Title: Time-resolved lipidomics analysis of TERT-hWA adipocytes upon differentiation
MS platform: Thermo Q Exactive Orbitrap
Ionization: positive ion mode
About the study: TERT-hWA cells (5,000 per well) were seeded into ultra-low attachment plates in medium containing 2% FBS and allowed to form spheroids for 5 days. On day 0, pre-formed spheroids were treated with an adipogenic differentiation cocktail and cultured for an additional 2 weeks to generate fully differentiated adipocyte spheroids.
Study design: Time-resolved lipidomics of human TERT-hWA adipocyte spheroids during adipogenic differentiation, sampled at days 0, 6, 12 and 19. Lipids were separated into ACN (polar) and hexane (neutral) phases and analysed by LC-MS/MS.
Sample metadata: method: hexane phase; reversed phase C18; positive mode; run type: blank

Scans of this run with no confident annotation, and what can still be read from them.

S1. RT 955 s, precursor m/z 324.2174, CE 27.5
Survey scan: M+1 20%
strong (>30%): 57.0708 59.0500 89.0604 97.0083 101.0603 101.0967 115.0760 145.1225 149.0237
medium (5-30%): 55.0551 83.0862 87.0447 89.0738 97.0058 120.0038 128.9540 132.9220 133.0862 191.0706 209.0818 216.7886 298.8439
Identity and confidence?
[M+NH4]+ of C18H26O4; a weak lead is Dipentyl phthalate, CCCCCOC(=O)c1ccccc1C(=O)OCCCCC or something close to it.
Fragment ions: 55.0551 C4H7+ | 57.0708 C4H9+ | 59.0500 C3H7O+ | 83.0862 C6H11+ | 87.0447 C4H7O2+ | 101.0603 C5H9O2+ | 101.0967 C6H13O+ | 115.0760 C6H11O2+ | 145.1225 C8H17O2+ (loss of C10H13NO2) | 149.0237 C8H5O3+ (loss of C10H25NO) | 209.0818 C11H13O4+ (loss of C7H17N)

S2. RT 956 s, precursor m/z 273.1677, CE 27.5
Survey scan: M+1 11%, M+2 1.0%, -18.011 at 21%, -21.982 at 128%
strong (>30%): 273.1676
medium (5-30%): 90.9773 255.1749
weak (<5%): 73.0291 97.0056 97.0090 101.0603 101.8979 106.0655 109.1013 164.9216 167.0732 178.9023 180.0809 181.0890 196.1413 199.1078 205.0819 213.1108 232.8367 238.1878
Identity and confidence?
Ion formula C12H26NaO5+; adduct and structure open. This ion alone may not settle the call.

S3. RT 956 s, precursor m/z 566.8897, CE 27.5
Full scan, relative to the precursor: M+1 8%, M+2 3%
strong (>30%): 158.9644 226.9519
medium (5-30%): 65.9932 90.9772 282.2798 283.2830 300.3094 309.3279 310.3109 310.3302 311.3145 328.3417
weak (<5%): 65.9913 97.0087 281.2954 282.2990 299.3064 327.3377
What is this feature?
Likely salt cluster ion: C8O8F12Na5+.

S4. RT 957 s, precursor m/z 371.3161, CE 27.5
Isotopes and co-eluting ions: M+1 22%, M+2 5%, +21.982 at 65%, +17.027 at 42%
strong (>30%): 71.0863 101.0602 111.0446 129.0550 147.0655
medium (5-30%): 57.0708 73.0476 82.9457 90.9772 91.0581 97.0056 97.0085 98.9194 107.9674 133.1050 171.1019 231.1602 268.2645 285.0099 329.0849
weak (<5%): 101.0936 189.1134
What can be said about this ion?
Likely Di(2-ethylhexyl) adipate, CCCCC(CC)COC(=O)CCCCC(=O)OCC(CC)CCCC (C22H42O4, [M+H]+).
Fragment ions: 57.0708 C4H9+ | 71.0863 C5H11+ | 101.0602 C5H9O2+ | 111.0446 C6H7O2+ | 129.0550 C6H9O3+ | 147.0655 C6H11O4+ | 171.1019 C9H15O3+ | 231.1602 C12H23O4+ (loss of C10H20)
Structure candidates for C22H42O4 [M+H]+, most likely first: Di(2-ethylhexyl) adipate, CCCCC(CC)COC(=O)CCCCC(=O)OCC(CC)CCCC 86% | other 14%

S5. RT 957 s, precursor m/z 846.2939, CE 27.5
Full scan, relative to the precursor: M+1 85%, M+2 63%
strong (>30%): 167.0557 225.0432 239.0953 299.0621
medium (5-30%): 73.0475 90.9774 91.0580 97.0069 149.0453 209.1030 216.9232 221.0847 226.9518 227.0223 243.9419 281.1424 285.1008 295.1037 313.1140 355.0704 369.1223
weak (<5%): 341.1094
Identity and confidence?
Reads as siloxane background ion.

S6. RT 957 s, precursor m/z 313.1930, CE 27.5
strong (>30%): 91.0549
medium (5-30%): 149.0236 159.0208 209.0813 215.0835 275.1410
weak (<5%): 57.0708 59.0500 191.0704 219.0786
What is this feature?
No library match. Tentative formulas, best first: C17H30O3P+ (62% of fragment height). Fragments with one fitting formula: 91.0549 C7H7+. Commonly read as 91.0549 (benzyl or tropylium), though other structures fit. The spectrum may be mixed.

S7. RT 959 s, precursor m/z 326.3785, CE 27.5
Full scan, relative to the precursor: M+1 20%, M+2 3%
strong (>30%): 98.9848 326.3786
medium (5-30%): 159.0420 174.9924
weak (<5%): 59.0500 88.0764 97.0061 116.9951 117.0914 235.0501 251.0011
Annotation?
Ion formula probably C22H48N+. Some main peaks are unassigned, so the spectrum may be mixed.

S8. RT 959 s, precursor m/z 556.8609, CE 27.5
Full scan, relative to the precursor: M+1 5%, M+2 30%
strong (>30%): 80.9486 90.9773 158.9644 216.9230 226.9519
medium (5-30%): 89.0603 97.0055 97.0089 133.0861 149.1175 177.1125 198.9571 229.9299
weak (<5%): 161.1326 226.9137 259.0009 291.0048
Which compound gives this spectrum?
Reads as inorganic or metal-containing ion.

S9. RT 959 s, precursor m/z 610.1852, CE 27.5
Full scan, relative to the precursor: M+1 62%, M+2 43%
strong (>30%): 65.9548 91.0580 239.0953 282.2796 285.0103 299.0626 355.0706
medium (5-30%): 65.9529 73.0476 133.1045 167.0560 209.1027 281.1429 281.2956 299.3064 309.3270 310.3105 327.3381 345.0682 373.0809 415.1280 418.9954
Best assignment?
Reads as siloxane background ion.

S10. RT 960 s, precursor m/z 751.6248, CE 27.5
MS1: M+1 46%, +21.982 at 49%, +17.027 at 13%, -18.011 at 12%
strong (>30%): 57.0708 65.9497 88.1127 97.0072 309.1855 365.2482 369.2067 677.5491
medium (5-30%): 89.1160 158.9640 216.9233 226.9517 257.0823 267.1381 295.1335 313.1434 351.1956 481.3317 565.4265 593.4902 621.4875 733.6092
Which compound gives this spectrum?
Ion formula probably C49H83O5+. A better scan would help confirm this.
Fragment ions: 57.0708 C4H9+ | 257.0823 C15H13O4+ | 267.1381 C18H19O2+ | 295.1335 C19H19O3+ | 309.1855 C21H25O2+ | 313.1434 C19H21O4+ | 351.1956 C23H27O3+ | 365.2482 C25H33O2+ | 369.2067 C23H29O4+ | 481.3317 C31H45O4+ | 565.4265 C37H57O4+ (loss of C12H26O) | 621.4875 C41H65O4+ (loss of C8H18O)

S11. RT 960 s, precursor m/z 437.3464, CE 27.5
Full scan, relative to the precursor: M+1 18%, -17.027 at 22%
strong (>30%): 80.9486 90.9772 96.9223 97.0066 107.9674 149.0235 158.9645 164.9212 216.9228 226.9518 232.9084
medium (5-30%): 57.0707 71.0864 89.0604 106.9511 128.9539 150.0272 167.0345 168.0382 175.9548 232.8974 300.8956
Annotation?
Ion formula C26H46NO4+; adduct and structure open. The selected precursor is its M+1 isotope peak.

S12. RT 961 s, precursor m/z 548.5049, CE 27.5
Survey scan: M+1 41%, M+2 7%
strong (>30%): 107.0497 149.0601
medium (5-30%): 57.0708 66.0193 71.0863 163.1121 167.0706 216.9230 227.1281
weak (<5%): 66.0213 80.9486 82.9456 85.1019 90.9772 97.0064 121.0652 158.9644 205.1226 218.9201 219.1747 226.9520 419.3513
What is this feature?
Likely Irganox 1076, CCCCCCCCCCCCCCCCCCOC(=O)CCc1cc(C(C)(C)C)c(O)c(C(C)(C)C)c1 or a close isomer (C35H62O3, [M+NH4]+).
Fragment ions: 57.0708 C4H9+ | 71.0863 C5H11+ | 85.1019 C6H13+ | 107.0497 C7H7O+ | 149.0601 C9H9O2+ | 163.1121 C11H15O+ | 167.0706 C9H11O3+
Structure candidates for C35H62O3 [M+NH4]+, most likely first: Irganox 1076, CCCCCCCCCCCCCCCCCCOC(=O)CCc1cc(C(C)(C)C)c(O)c(C(C)(C)C)c1 83% | other 17%

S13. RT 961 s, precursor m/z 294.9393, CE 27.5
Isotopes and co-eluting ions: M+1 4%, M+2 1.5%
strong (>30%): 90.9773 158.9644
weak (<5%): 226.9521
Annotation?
Reads as inorganic or metal-containing ion.

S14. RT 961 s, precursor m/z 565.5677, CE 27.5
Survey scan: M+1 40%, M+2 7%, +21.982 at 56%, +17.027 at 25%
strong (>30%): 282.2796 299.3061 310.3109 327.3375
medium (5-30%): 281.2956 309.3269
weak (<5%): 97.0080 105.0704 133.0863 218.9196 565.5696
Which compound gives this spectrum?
Likely N-[2-(hexadecanoylamino)ethyl]octadecanamide, CCCCCCCCCCCCCCCCCC(=O)NCCNC(=O)CCCCCCCCCCCCCCC or a close isomer (C36H72N2O2, [M+H]+). Likely class: Fatty Acyls.
Fragment ions: 281.2956 C18H37N2+ | 282.2796 C18H36NO+ | 299.3061 C18H39N2O+ | 309.3269 C20H41N2+ | 310.3109 C20H40NO+ | 327.3375 C20H43N2O+ | 565.5696 C36H73N2O2+ (precursor)
Structure candidates for C36H72N2O2 [M+H]+, most likely first: N-[2-(hexadecanoylamino)ethyl]octadecanamide, CCCCCCCCCCCCCCCCCC(=O)NCCNC(=O)CCCCCCCCCCCCCCC 73% | other 27%

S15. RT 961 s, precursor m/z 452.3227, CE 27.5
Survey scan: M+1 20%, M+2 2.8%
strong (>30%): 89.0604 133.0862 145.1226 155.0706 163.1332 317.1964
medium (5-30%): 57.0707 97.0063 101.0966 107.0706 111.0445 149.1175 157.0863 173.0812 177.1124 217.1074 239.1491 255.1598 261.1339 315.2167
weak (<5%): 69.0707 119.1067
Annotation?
Likely Bis[2-(2-butoxyethoxy)ethyl] hexandioate, CCCCOCCOCCOC(=O)CCCCC(=O)OCCOCCOCCCC (C22H42O8, [M+NH4]+).
Fragment ions: 57.0707 C4H9+ | 69.0707 C5H9+ | 89.0604 C4H9O2+ | 101.0966 C6H13O+ | 107.0706 C4H11O3+ | 111.0445 C6H7O2+ | 119.1067 C6H15O2+ | 133.0862 C6H13O3+ | 145.1226 C8H17O2+ | 149.1175 C7H17O3+ | 155.0706 C8H11O3+ | 157.0863 C8H13O3+ | 163.1332 C8H19O3+ | 173.0812 C8H13O4+ | 177.1124 C8H17O4+ | 217.1074 C10H17O5+ | 239.1491 C10H23O6+
Structure candidates for C22H42O8 [M+NH4]+, most likely first: Bis[2-(2-butoxyethoxy)ethyl] hexandioate, CCCCOCCOCCOC(=O)CCCCC(=O)OCCOCCOCCCC 72% | other 28%

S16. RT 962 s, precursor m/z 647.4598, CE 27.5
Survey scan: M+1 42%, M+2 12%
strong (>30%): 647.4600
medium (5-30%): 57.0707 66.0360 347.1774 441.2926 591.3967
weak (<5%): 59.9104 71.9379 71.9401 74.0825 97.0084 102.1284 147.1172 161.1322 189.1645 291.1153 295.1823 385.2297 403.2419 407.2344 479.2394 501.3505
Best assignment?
[M+H]+ of C42H63O3P; best candidate, uncertain: Irgafos 168, CC(C)(C)c1ccc(OP(Oc2ccc(C(C)(C)C)cc2C(C)(C)C)Oc2ccc(C(C)(C)C)cc2C(C)(C)C)c(C(C)(C)C)c1.
Fragment ions: 57.0707 C4H9+ | 147.1172 C11H15+ | 161.1322 C12H17+ | 189.1645 C14H21+ | 291.1153 C16H20O3P+ | 347.1774 C20H28O3P+ | 501.3505 C31H50O3P+ (loss of C11H14) | 591.3967 C38H56O3P+ (loss of C4H8) | 647.4600 C42H64O3P+ (precursor)
Structure candidates for C42H63O3P [M+H]+, most likely first: Irgafos 168, CC(C)(C)c1ccc(OP(Oc2ccc(C(C)(C)C)cc2C(C)(C)C)Oc2ccc(C(C)(C)C)cc2C(C)(C)C)c(C(C)(C)C)c1 58% | tris(3,5-ditert-butylphenyl) phosphite, CC(C)(C)c1cc(OP(Oc2cc(C(C)(C)C)cc(C(C)(C)C)c2)Oc2cc(C(C)(C)C)cc(C(C)(C)C)c2)cc(C(C)(C)C)c1 7% | other 35%

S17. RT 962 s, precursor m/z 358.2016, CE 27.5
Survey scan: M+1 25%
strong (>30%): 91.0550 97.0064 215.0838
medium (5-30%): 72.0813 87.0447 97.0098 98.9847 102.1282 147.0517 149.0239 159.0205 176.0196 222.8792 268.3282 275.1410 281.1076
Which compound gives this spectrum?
Ion formula probably C21H28NO4+. A better scan would help confirm this. Some main peaks are unassigned, so the spectrum may be mixed.

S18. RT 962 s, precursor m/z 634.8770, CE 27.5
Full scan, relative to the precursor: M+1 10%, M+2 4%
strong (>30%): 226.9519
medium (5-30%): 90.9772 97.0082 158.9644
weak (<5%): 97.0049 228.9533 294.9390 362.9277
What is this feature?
Reads as inorganic or metal-containing ion.

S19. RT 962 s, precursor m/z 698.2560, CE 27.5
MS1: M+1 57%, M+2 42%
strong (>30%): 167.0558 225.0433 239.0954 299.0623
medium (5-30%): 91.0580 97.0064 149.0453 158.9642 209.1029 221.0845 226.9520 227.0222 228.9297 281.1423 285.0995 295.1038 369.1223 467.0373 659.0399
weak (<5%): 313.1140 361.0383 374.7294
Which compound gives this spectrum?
Reads as siloxane background ion.

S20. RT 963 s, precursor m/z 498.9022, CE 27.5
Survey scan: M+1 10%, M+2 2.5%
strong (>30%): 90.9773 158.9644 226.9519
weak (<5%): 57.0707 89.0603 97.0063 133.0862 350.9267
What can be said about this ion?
Likely salt cluster ion: C7H3O10F6Na6+.

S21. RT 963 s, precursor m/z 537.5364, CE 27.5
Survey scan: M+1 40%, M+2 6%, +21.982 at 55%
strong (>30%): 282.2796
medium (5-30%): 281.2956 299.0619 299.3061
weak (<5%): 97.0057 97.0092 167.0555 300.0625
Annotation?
Likely N-[2-(hexadecanoylamino)ethyl]hexadecanamide, CCCCCCCCCCCCCCCC(=O)NCCNC(=O)CCCCCCCCCCCCCCC or a close isomer (C34H68N2O2, [M+H]+).
Fragment ions: 281.2956 C18H37N2+ | 282.2796 C18H36NO+ | 299.3061 C18H39N2O+
Structure candidates for C34H68N2O2 [M+H]+, most likely first: N-[2-(hexadecanoylamino)ethyl]hexadecanamide, CCCCCCCCCCCCCCCC(=O)NCCNC(=O)CCCCCCCCCCCCCCC 73% | 2-hexyl-N-[2-(2-hexyldecanoylamino)ethyl]decanamide, CCCCCCCCC(CCCCCC)C(=O)NCCNC(=O)C(CCCCCC)CCCCCCCC 4% | other 23%

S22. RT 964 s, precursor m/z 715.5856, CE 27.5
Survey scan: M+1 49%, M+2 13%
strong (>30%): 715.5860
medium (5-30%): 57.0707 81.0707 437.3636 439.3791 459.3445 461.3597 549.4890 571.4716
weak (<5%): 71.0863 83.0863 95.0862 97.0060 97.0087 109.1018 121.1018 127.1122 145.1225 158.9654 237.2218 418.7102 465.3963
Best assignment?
Ion formula probably C43H80NaO6+.
Fragment ions: 57.0707 C4H9+ | 71.0863 C5H11+ | 81.0707 C6H9+ | 83.0863 C6H11+ | 95.0862 C7H11+ | 109.1018 C8H13+ | 121.1018 C9H13+ | 127.1122 C8H15O+ | 145.1225 C8H17O2+ | 237.2218 C16H29O+ | 437.3636 C27H49O4+ | 439.3791 C27H51O4+ | 459.3445 C27H48NaO4+ | 465.3963 C29H53O4+ | 549.4890 C35H65O4+ (loss of C8H15NaO2) | 571.4716 C35H64NaO4+ (loss of C8H16O2) | 715.5860 C43H80NaO6+ (precursor)
